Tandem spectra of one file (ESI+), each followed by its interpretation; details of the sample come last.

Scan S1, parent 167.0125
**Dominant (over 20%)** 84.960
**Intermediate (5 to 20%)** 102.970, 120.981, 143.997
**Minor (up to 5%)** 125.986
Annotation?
Likely inorganic or metal-containing ion. It comes off at 2.3 min.

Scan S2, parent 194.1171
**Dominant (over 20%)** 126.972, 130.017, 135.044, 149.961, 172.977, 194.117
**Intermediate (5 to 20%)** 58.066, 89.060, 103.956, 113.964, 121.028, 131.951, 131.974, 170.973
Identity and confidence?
Composition C11H16NO2+; not identified further. A better scan would help confirm this. It comes off at 2.6 min.

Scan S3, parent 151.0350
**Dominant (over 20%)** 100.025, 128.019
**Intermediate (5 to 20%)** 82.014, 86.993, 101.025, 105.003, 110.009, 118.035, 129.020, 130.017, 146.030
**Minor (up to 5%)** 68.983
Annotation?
Likely magnesium adduct ion: MgC5H7N2O2+. It comes off at 2.3 min.

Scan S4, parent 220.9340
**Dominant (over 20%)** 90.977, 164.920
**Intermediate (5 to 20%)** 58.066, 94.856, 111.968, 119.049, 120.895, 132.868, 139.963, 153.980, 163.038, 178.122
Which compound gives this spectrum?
Likely inorganic or metal-containing ion. It comes off at 2.6 min.

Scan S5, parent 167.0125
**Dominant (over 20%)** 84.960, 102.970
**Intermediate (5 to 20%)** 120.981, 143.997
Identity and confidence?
Likely inorganic or metal-containing ion. It comes off at 2.5 min.

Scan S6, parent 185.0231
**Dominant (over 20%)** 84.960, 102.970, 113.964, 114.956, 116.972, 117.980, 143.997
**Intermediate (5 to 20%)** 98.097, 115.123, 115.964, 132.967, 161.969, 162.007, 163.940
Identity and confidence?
Likely inorganic or metal-containing ion. It comes off at 2.4 min.

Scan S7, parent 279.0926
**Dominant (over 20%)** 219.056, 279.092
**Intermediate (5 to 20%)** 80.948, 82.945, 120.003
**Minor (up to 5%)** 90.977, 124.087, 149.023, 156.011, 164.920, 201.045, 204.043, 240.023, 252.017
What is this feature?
Tentative composition C18H16OP+. A better scan would help confirm this. It comes off at 2.5 min.

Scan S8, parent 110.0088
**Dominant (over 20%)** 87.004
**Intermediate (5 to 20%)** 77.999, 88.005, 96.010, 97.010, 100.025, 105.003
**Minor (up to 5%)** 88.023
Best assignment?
Likely magnesium adduct ion: MgC3H4NO2+. It comes off at 2.4 min.

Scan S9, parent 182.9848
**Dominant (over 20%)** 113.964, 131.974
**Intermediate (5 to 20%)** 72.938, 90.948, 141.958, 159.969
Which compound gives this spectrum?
Likely inorganic or metal-containing ion. It comes off at 2.5 min.

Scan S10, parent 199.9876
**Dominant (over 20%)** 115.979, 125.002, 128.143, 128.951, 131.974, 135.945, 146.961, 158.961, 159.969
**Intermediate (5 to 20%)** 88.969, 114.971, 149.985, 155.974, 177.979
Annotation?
Likely inorganic or metal-containing ion. It comes off at 2.4 min.

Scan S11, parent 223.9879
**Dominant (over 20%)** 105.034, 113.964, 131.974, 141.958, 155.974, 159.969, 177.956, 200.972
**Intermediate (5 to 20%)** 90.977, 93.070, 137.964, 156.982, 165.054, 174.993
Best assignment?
Likely inorganic or metal-containing ion. It comes off at 2.4 min.

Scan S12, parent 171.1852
**Dominant (over 20%)** 100.112 [C6H14N+ (C4H9N lost)], 142.146, 148.977
**Intermediate (5 to 20%)** 72.045, 72.081 [C4H10N+ (C6H13N lost)], 89.071, 101.116, 107.951, 109.101, 113.107 [C6H13N2+ (C4H10 lost)], 128.143 [C8H18N+ (C2H5N lost)], 130.966, 149.940, 171.185 [C10H23N2+ precursor]
What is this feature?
Ion C10H23N2+, likely [M+H]+ of C10H22N2; structure open. It comes off at 2.3 min.
Chance of each structure for C10H22N2 [M+H]+: 17% N,N,N',N'-tetraethylethene-1,2-diamine, CCN(C=CN(CC)CC)CC; 83% none of these

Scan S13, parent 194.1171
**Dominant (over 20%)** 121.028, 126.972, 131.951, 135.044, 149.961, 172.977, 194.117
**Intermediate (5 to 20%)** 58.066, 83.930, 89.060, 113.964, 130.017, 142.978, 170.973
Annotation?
Composition C11H16NO2+; not identified further. A better scan would help confirm this. It comes off at 2.4 min.

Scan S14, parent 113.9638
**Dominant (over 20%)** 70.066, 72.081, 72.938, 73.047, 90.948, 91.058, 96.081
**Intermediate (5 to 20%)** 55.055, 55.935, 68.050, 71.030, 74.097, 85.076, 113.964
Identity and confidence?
Likely iron adduct ion: FeC2H4NO+. A better scan would help confirm this. It comes off at 2.3 min.

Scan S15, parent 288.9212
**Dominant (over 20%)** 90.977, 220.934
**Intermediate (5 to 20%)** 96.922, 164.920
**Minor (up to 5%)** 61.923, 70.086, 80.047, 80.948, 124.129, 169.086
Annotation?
Likely inorganic or metal-containing ion. A better scan would help confirm this. It comes off at 2.4 min.

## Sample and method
Species: Homo sapiens
Instrument: Q Exactive
This injection: material: blood plasma
Data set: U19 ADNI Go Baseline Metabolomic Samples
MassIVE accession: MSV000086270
